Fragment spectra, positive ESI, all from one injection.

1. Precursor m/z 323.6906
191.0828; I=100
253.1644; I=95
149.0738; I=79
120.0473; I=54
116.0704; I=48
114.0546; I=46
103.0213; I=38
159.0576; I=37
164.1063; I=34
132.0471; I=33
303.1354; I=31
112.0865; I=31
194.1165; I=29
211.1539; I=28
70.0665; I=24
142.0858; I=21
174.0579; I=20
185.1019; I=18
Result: Low-mass fragments fit 116.0704 C5H10NO2+, 70.0665 C4H8N+. Formula: undetermined. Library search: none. Elutes at 165 s.

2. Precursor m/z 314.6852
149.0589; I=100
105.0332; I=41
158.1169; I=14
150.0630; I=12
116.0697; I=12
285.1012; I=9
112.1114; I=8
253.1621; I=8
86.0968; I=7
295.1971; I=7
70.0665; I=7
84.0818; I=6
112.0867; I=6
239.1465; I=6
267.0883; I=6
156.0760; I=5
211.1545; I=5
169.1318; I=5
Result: Low-mass fragments fit 112.1114 C7H14N+, 86.0968 C5H12N+, 84.0818 C5H10N+, 70.0665 C4H8N+. Formula: undetermined. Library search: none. Elutes at 165 s.

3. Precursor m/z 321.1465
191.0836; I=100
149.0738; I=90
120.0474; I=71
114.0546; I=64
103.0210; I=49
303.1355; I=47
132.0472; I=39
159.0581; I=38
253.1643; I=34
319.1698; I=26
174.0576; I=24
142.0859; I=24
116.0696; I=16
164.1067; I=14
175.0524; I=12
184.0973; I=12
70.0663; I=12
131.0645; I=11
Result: Losses from the precursor: H2O to 303.1355. Low-mass fragments fit 116.0696 C5H10NO2+, 70.0663 C4H8N+. Tentative formulas, best first: C13H25N2O5S+ (score 0.26, explains 90%). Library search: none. Elutes at 166 s.

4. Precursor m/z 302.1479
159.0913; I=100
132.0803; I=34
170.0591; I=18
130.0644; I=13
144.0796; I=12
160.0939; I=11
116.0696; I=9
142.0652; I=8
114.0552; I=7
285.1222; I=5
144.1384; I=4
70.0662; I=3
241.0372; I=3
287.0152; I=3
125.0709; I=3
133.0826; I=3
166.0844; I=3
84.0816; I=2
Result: Likely trp-pro, NC(Cc1c[nH]c2ccccc12)C(=O)N1CCCC1C(=O)O or a close isomer (C16H19N3O3, [M+H]+). Likely class: Carboxylic acids and derivatives. Confidence 0.82. Elutes at 168 s.
Chance of each structure for C16H19N3O3 [M+H]+: 0.82 trp-pro, NC(Cc1c[nH]c2ccccc12)C(=O)N1CCCC1C(=O)O; 0.18 other

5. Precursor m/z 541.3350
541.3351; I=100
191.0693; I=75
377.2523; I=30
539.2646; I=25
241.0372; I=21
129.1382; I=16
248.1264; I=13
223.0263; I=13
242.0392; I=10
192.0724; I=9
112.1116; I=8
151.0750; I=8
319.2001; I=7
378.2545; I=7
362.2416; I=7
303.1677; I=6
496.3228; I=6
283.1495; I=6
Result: Best ion formula, uncertain: C30H45N4O5+. Confidence 0.69. Elutes at 171 s.

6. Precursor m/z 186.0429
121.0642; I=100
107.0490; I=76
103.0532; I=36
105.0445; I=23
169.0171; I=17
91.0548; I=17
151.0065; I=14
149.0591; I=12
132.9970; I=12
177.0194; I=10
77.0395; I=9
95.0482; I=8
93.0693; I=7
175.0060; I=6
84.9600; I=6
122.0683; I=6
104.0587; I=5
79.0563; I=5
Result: Losses from the precursor: NH3 to 169.0171, H2O + NH3 to 151.0065. Formula: undetermined. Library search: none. Elutes at 171 s.

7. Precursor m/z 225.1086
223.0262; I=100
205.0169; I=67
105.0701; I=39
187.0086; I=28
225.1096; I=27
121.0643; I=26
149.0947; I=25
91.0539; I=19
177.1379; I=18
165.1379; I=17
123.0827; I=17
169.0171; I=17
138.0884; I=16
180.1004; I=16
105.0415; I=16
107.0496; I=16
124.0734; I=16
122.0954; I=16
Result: Low-mass fragments fit 123.0827 C8H11O+. Formula: undetermined. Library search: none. Elutes at 171 s.

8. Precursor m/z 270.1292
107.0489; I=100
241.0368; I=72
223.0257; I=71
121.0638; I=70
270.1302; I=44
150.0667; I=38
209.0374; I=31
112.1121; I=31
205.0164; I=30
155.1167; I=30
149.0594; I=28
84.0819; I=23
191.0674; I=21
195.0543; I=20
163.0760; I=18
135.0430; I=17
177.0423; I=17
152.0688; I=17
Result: Low-mass fragments fit 112.1121 C7H14N+, 84.0819 C5H10N+. Formula: undetermined. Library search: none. Elutes at 173 s.

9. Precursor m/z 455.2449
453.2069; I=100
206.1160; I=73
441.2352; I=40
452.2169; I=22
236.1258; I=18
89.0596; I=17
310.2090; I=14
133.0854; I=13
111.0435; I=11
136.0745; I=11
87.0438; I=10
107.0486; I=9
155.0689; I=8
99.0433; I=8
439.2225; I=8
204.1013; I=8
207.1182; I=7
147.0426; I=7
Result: Low-mass fragments fit 89.0596 C4H9O2+, 87.0438 C4H7O2+. Formula: undetermined. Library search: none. Elutes at 176 s.

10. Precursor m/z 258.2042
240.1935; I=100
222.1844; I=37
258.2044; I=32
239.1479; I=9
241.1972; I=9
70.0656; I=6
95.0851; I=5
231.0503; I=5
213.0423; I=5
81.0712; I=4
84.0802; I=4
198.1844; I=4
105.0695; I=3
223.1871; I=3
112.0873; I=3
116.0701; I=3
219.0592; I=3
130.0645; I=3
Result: Losses from the precursor: H2O to 240.1935, 2 H2O to 222.1844. Best ion formula, uncertain: C14H28NO3+. A better scan would help confirm this. Elutes at 177 s.

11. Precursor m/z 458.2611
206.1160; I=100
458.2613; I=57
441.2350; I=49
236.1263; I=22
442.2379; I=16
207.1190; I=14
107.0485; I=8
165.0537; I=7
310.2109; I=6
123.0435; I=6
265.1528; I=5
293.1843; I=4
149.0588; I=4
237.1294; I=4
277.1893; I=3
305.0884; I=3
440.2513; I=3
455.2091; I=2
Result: Losses from the precursor: NH3 to 441.2350. Ion C25H36N3O5+, likely [M+H]+ of C25H35N3O5; structure open. Likely class: Phenols. Confidence 0.90. Elutes at 178 s.
Chance of each structure for C25H35N3O5 [M+H]+: 0.13 O=C(CCc1ccc(O)c(O)c1)NCCCCNCCCNC(=O)CCc1ccc(O)cc1 (in silico); 0.07 O=C(CCc1ccc(O)c(O)c1)NCCCCNCCCNC(=O)CCc1cccc(O)c1 (in silico); 0.80 other

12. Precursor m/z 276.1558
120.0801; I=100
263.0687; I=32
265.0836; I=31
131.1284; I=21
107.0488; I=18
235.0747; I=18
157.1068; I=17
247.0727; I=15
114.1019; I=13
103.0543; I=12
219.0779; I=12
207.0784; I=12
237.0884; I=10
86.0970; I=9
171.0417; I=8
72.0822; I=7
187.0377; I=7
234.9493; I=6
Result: Losses from the precursor: C6H10O5 to 114.1019. Low-mass fragments fit 131.1284 C5H15N4+, 86.0970 C5H12N+, 72.0822 C4H10N+. Formula: undetermined. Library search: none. Elutes at 181 s.

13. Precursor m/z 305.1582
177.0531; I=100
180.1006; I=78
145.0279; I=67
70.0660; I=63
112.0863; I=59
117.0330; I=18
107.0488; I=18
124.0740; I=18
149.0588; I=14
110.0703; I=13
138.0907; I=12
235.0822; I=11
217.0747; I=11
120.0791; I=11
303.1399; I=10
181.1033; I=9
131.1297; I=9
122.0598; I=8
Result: Low-mass fragments fit 131.1297 C5H15N4+, 70.0660 C4H8N+. Formula: undetermined. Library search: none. Elutes at 181 s.

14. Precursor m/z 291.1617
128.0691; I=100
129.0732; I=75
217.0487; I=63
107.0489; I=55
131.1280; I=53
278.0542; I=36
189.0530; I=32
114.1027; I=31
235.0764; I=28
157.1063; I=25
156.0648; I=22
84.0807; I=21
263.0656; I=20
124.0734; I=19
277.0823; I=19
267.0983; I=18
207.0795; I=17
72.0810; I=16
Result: Low-mass fragments fit 131.1280 C5H15N4+, 84.0807 C5H10N+, 72.0810 C4H10N+. Formula: undetermined. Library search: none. Elutes at 181 s.

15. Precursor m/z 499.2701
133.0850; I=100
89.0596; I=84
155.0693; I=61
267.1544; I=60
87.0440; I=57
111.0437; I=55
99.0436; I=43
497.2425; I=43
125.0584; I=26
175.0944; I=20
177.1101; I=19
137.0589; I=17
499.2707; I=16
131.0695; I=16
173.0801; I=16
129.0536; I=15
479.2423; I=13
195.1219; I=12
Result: Low-mass fragments fit 89.0596 C4H9O2+, 87.0440 C4H7O2+. Formula: undetermined. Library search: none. Elutes at 183 s.

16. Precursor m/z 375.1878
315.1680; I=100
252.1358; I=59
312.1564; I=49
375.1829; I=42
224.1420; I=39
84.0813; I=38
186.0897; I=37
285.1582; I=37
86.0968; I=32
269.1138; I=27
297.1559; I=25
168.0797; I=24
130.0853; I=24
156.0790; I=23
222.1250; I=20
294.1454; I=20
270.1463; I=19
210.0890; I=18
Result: Losses from the precursor: C2H4O2 to 315.1680. Fragments: 315.1680 C18H23N2O3+, 84.0813 C5H10N+. Ion C20H27N2O5+, likely [M+H]+ of C20H26N2O5; structure open. Confidence 0.87. Elutes at 183 s.

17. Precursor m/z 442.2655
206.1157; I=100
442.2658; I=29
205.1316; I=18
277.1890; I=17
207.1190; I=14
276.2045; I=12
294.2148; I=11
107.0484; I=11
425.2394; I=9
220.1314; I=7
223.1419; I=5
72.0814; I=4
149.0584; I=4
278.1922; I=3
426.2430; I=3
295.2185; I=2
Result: Best ion formula, uncertain: C25H36N3O4+. A better scan would help confirm this. Confidence 0.81. Elutes at 184 s.
Chance of each structure for C25H35N3O4 [M+H]+: 0.08 NCCCCN(CCCNC(=O)CCc1ccc(O)cc1)C(=O)CCc1ccc(O)cc1 (in silico); 0.03 O=C(CCc1ccc(O)cc1)NCCCCNCCCNC(=O)CCc1ccc(O)cc1 (in silico); 0.89 other

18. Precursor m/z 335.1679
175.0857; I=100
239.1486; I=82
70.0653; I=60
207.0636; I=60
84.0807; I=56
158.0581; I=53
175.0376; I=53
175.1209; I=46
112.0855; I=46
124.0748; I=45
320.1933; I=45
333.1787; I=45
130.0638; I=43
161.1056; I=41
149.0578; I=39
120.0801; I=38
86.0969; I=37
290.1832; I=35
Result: Low-mass fragments fit 86.0969 C5H12N+, 84.0807 C5H10N+, 70.0653 C4H8N+. Formula: undetermined. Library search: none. Elutes at 186 s.

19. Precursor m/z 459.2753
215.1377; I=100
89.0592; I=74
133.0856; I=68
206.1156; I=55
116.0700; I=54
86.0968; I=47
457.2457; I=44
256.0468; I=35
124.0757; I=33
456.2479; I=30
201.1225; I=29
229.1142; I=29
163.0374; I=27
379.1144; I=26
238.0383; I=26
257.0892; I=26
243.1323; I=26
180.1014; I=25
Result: Low-mass fragments fit 116.0700 C5H10NO2+, 89.0592 C4H9O2+, 86.0968 C5H12N+. Formula: undetermined. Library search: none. Elutes at 187 s.

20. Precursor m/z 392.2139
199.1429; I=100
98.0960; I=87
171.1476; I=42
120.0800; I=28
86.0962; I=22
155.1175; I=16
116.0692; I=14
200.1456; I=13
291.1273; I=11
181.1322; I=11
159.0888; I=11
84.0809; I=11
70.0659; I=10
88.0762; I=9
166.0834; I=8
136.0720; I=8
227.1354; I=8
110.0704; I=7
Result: Low-mass fragments fit 116.0692 C5H10NO2+, 98.0960 C6H12N+, 88.0762 C4H10NO+, 86.0962 C5H12N+, 84.0809 C5H10N+, 70.0659 C4H8N+. Formula: undetermined. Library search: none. Elutes at 188 s.

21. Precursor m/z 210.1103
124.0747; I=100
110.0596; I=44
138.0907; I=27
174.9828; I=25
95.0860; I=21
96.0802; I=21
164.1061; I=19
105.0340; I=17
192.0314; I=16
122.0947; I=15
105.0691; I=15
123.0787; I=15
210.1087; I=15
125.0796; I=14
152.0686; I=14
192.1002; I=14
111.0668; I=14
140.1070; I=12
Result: Losses from the precursor: H2O to 192.1002, CH2O2 to 164.1061. Best ion formula, uncertain: C11H16NO3+. A better scan would help confirm this. Confidence 0.64. Elutes at 188 s.

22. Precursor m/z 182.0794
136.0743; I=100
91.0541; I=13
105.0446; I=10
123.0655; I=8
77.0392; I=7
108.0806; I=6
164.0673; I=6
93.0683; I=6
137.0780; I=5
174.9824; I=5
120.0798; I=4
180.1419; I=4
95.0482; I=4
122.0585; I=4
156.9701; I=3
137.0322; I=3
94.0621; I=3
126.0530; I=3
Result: Losses from the precursor: CH2O2 to 136.0743. Ion C9H12NO3+, likely [M+H]+ of C9H11NO3; structure open. A better scan would help confirm this. Confidence 0.83. Elutes at 189 s.

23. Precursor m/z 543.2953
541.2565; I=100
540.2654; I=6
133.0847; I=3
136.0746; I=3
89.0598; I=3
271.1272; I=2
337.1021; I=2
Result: Ion formula C24H47O13+; adduct and structure open. A better scan would help confirm this. Some main peaks are unassigned, so the spectrum may be mixed. Elutes at 191 s.

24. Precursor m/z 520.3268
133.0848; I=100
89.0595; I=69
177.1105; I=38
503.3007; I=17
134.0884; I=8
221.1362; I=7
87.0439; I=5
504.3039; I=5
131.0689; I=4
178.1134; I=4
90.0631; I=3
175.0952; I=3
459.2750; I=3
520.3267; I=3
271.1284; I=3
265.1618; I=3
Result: Losses from the precursor: NH3 to 503.3007. Low-mass fragments fit 89.0595 C4H9O2+, 87.0439 C4H7O2+. Formula: undetermined. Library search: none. Elutes at 192 s.

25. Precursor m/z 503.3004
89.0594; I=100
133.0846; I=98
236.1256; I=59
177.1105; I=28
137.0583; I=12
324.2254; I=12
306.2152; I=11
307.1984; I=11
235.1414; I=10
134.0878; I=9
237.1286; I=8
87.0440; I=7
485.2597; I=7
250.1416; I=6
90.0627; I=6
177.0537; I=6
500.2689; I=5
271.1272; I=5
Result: Low-mass fragments fit 89.0594 C4H9O2+, 87.0440 C4H7O2+. Formula: undetermined. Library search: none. Elutes at 192 s.

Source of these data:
Organism or sample type: Homo sapiens
Mass spectrometer: impact
Study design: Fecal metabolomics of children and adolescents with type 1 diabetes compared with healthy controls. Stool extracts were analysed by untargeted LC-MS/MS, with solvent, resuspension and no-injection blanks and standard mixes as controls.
This injection: material: feces; clinical group: healthy; extract: methanol-water (1:1); method: C18 reverse phase, positive ESI, Bruker Maxis Impact
Study: SEED Grants - - Fecal
